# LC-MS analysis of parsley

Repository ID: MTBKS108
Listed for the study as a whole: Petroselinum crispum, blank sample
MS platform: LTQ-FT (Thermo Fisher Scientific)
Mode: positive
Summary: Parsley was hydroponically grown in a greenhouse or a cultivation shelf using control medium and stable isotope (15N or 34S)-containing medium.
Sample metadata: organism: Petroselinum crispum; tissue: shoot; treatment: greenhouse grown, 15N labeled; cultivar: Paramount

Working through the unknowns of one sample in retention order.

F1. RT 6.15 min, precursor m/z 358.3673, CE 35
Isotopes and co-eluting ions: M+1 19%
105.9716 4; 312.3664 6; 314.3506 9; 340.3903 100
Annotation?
Best ion formula, uncertain: C22H48NO2+. Much of the strong signal is not assigned to this ion.

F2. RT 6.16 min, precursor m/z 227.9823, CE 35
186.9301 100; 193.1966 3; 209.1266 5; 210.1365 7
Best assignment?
Reads as inorganic or metal-containing ion. A better scan would help confirm this. (p = 0.78)

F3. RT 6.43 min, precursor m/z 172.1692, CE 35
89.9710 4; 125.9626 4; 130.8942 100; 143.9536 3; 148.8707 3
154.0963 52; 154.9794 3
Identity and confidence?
Best ion formula, uncertain: C10H22NO+. Much of the strong signal is not assigned to this ion.

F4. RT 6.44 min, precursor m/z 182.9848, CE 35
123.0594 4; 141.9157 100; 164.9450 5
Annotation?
Reads as inorganic or metal-containing ion. (p = 0.65)

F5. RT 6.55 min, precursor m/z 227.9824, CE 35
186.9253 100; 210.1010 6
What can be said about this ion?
Reads as inorganic or metal-containing ion. A better scan would help confirm this. (p = 0.78)

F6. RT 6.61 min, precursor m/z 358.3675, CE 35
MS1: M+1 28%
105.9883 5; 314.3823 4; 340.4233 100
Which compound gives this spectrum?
Best ion formula, uncertain: C22H48NO2+. Much of the strong signal is not assigned to this ion.

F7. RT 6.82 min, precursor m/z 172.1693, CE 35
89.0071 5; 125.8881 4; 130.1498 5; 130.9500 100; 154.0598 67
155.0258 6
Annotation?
Best ion formula, uncertain: C10H22NO+. Much of the strong signal is not assigned to this ion. The spectrum may be mixed.

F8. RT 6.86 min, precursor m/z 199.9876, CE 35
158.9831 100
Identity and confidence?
Reads as inorganic or metal-containing ion. A better scan would help confirm this. (p = 0.78)

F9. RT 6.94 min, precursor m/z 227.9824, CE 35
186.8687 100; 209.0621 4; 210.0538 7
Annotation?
Reads as inorganic or metal-containing ion. A better scan would help confirm this. (p = 0.78)

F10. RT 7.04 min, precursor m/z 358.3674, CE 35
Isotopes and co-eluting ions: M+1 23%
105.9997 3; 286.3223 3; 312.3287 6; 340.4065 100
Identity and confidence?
Best ion formula, uncertain: C22H48NO2+. Much of the strong signal is not assigned to this ion.

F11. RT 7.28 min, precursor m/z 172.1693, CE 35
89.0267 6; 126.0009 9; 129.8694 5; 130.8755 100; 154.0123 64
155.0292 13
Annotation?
Best ion formula, uncertain: C10H22NO+. A better scan would help confirm this. Much of the strong signal is not assigned to this ion. The spectrum may be mixed.

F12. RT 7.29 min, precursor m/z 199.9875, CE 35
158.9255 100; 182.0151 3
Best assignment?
Reads as inorganic or metal-containing ion. A better scan would help confirm this. (p = 0.78)

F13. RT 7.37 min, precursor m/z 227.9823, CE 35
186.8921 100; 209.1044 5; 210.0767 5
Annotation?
Reads as inorganic or metal-containing ion. A better scan would help confirm this. (p = 0.78)

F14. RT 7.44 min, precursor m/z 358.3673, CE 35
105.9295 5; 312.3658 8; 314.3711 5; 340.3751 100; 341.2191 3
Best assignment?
Best ion formula, uncertain: C22H48NO2+. Much of the strong signal is not assigned to this ion.

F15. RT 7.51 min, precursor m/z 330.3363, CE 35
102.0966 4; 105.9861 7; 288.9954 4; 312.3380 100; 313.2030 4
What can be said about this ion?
Best ion formula, uncertain: C20H44NO2+. Much of the strong signal is not assigned to this ion.
